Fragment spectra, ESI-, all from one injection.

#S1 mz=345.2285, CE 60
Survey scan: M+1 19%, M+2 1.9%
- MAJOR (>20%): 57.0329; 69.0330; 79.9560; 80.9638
Best ion formula, uncertain: C18H33O6-. Some main peaks are unassigned, so the spectrum may be mixed. Observed at 3.7 min.

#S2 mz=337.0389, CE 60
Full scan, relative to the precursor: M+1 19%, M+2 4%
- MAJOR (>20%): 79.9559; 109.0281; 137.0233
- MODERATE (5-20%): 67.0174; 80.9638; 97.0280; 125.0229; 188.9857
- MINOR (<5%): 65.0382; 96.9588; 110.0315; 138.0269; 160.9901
Ion C15H13O7S-, likely [M-H]- of C15H14O7S; structure open. Observed at 3.5 min.

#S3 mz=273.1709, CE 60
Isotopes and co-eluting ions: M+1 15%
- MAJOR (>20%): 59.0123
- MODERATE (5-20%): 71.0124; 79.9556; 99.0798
Best ion formula, uncertain: C14H25O5-. This scan alone may not settle the call. Some main peaks are unassigned, so the spectrum may be mixed. Observed at 3.5 min.

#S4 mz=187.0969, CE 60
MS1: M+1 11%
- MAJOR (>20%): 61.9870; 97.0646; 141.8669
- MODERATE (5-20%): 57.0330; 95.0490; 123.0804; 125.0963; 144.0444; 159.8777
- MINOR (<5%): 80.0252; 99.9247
Best ion formula, uncertain: C9H15O4-. Some main peaks are unassigned, so the spectrum may be mixed. Observed at 3.6 min.

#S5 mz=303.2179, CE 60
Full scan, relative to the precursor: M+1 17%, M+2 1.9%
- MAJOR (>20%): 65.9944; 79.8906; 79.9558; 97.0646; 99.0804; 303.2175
Best ion formula, uncertain: C16H31O5-. Some main peaks are unassigned, so the spectrum may be mixed. Observed at 3.7 min.

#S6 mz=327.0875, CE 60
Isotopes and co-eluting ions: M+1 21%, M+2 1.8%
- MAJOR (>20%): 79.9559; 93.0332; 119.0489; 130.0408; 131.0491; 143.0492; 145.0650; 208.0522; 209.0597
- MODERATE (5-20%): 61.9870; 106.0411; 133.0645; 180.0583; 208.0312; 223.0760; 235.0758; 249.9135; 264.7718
Ion C18H15O6-, likely [M-H]- of C18H16O6; structure open. Observed at 3.4 min.

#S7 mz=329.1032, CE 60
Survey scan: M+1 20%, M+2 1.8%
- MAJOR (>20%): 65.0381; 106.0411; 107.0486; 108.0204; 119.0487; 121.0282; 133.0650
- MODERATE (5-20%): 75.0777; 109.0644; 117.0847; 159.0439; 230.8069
Best ion formula, uncertain: C18H17O6-. Observed at 3.7 min.

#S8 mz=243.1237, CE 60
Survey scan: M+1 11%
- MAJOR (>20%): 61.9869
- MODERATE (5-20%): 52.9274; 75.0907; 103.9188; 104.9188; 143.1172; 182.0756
Reads as inorganic or metal-containing ion. Observed at 3.7 min.

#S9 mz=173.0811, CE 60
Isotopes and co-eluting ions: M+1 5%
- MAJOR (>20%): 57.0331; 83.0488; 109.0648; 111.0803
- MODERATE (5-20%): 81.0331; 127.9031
Ion C8H13O4-, likely [M-H]- of C8H14O4; structure open. Observed at 3.4 min.

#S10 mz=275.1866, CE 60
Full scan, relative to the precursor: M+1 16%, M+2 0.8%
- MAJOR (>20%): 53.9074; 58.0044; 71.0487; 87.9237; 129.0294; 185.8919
Best ion formula, uncertain: C14H27O5-. This scan alone may not settle the call. Some main peaks are unassigned, so the spectrum may be mixed. Observed at 3.4 min.

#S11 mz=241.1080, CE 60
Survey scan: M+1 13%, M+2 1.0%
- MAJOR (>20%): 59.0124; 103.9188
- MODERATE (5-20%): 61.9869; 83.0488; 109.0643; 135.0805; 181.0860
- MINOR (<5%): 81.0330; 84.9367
Reads as inorganic or metal-containing ion. This scan alone may not settle the call. Observed at 3.4 min.

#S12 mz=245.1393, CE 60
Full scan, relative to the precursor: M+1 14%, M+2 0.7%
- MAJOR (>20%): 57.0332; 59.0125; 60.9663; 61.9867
Best ion formula, uncertain: C12H21O5-. Observed at 3.5 min.

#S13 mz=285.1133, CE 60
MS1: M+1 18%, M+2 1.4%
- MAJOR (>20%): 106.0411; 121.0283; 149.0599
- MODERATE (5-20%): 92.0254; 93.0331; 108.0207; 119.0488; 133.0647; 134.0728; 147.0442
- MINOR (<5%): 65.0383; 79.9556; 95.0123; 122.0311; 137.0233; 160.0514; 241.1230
Best ion formula, uncertain: C17H17O4-. Observed at 3.5 min.

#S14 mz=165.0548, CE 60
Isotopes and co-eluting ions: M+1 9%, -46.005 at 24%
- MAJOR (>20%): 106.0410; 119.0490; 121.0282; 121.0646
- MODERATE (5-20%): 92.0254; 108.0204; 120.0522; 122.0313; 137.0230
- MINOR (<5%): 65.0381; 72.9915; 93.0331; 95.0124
Composition C9H9O3-; not identified further. Observed at 3.5 min.

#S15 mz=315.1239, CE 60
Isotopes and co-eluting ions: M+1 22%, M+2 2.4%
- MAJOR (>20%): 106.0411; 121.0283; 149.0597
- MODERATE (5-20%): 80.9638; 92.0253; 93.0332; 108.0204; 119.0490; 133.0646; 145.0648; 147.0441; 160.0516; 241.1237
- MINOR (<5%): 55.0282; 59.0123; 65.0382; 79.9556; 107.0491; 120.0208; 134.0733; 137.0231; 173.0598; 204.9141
Best ion formula, uncertain: C18H19O5-. Observed at 3.5 min.

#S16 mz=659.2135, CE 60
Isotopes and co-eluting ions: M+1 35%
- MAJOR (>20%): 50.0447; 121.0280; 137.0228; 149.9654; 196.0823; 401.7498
Best ion formula, uncertain: C36H35O12-. This scan alone may not settle the call. Some main peaks are unassigned, so the spectrum may be mixed. Observed at 3.6 min.

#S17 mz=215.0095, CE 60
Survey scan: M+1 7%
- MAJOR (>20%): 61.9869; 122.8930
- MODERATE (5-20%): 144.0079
Reads as inorganic or metal-containing ion. Observed at 3.6 min.

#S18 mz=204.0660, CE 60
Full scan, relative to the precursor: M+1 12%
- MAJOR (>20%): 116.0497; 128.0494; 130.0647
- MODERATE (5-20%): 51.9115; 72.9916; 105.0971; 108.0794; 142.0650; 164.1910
Ion C11H10NO3-, likely [M-H]- of C11H11NO3; structure open. Observed at 3.6 min.

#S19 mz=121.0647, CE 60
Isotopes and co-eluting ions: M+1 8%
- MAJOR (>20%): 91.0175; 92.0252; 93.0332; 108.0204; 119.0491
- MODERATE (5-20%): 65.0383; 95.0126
Neutral losses: C2H4 to 93.0332. No confident formula. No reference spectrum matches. Observed at 3.5 min.

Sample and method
Sample origin: Rattus norvegicus
Mass spectrometer: Thermo Q Exactive Orbitrap
Preparation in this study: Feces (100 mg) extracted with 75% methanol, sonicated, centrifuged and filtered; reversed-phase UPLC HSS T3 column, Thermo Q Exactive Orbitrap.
Sample metadata: health: healthy control; material: feces; treatment: normal saline (control); concentration: 0.90%; sample source: normal saline
Project: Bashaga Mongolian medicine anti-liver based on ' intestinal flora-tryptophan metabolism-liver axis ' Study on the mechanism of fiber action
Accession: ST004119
